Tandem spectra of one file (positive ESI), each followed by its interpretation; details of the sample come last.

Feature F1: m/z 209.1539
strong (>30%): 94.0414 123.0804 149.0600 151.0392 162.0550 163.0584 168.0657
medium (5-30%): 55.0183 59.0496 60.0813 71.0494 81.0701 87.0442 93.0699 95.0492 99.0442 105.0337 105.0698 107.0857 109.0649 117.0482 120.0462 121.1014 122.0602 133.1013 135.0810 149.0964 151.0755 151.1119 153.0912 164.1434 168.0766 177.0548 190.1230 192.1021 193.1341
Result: Best ion formula, uncertain: C13H21O2+. RT 118 s.

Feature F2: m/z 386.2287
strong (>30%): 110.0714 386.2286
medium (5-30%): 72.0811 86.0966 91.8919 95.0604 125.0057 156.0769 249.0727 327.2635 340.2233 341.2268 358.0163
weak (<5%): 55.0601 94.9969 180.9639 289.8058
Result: Best ion formula, uncertain: C18H32N3O6+. Likely class: Carboxylic acids and derivatives. A better scan would help confirm this. (p = 0.87). RT 119 s.
Annotated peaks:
- 72.0811: C4H10N+
- 86.0966: C5H12N+
- 94.9969: CH3O5+
- 95.0604: C5H7N2+
- 110.0714: C5H8N3+
- 156.0769: C6H10N3O2+
- 340.2233: C17H30N3O4+ loss of CH2O2
- 386.2286: C18H32N3O6+ precursor

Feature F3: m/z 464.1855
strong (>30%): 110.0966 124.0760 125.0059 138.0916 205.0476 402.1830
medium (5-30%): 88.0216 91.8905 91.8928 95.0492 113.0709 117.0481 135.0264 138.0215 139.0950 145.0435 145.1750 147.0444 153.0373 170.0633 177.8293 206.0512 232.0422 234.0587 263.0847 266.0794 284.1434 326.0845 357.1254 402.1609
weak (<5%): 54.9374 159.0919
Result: Best ion formula, uncertain: C22H30N3O6S+. (p = 0.63). RT 121 s.
Annotated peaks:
- 88.0216: C3H6NS+
- 95.0492: C6H7O+
- 110.0966: C7H12N+
- 113.0709: C5H9N2O+
- 117.0481: C4H9N2S+
- 124.0760: C7H10NO+
- 125.0059: C6H5OS+
- 135.0264: C8H7S+
- 138.0916: C8H12NO+
- 145.0435: C5H9N2OS+
- 147.0444: C9H7O2+
- 153.0373: C8H9OS+
- 159.0919: C10H11N2+
- 170.0633: C8H12NOS+
- 205.0476: C9H7N3O3+•
- 232.0422: C12H10NO2S+
- 234.0587: C12H12NO2S+
- 263.0847: C13H15N2O2S+
- 266.0794: C13H14O6+•

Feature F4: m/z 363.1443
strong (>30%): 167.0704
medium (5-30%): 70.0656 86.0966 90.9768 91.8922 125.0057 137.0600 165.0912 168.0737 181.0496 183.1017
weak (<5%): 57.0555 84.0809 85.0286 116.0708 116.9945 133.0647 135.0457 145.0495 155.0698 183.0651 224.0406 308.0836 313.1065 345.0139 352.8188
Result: Likely formula C19H22O7 ([M+H]+, ion C19H23O7+). (p = 0.75). RT 121 s.
Annotated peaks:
- 85.0286: C4H5O2+
- 133.0647: C9H9O+
- 137.0600: C8H9O2+
- 145.0495: C6H9O4+
- 155.0698: C8H11O3+
- 165.0912: C10H13O2+
- 167.0704: C9H11O3+
- 181.0496: C9H9O4+
- 183.0651: C9H11O4+
- 183.1017: C10H15O3+
- 313.1065: C18H17O5+ loss of CH6O2

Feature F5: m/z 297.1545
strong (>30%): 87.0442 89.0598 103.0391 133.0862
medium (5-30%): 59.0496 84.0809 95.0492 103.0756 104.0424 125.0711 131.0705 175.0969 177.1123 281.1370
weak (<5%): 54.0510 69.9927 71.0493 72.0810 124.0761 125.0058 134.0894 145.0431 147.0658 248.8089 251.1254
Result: Reads as magnesium adduct ion (MgC17H23NO2+). (p = 0.78). RT 123 s.

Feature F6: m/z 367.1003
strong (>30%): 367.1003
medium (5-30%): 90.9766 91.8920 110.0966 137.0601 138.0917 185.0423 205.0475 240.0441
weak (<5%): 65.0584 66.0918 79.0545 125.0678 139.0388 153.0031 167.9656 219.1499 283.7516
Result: Best ion formula, uncertain: C15H20NaO9+. (p = 0.88). RT 125 s.
Annotated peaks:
- 79.0545: C6H7+
- 137.0601: C8H9O2+
- 139.0388: C7H7O3+
- 153.0031: C3H5O7+
- 185.0423: C6H10NaO5+
- 205.0475: C9H10NaO4+
- 367.1003: C15H20NaO9+ precursor

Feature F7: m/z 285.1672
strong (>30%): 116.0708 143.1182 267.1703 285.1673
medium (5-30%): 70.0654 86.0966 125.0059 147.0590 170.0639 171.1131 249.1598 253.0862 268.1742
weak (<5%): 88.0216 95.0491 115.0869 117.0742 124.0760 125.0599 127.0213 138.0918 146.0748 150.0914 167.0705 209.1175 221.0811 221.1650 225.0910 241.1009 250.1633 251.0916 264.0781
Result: Small ions: 143.1182 C7H15N2O+, 86.0966 C5H12N+, 70.0654 C4H8N+. Often a marker: 86.0966 (leucine or isoleucine immonium); isomers are possible. RT 125 s.

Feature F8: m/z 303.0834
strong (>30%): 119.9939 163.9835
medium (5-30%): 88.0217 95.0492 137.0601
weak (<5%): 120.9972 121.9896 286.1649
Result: Best ion formula, uncertain: C12H19N2O3S2+. (p = 0.51). RT 125 s.
Annotated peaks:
- 88.0217: C3H6NS+
- 95.0492: C6H7O+
- 119.9939: C3H6NS2+
- 137.0601: C8H9O2+
- 163.9835: C4H6NO2S2+

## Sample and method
Source: Homo sapiens
Mass spectrometer: Q Exactive
Study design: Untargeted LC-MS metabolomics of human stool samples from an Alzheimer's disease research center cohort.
Sample: material: stool
Data set: U19 Stanford ADRC Samples
